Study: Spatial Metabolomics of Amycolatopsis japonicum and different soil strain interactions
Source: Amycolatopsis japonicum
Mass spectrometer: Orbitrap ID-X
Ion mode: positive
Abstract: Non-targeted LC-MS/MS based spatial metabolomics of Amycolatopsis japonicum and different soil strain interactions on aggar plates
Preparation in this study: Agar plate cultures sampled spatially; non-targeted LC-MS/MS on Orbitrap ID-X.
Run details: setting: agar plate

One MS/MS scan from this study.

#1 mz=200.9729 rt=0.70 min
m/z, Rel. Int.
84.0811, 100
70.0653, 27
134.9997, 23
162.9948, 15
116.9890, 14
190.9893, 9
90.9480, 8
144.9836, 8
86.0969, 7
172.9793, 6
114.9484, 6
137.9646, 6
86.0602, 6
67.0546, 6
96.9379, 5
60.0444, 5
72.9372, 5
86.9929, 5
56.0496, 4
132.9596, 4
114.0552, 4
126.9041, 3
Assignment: Not annotated.
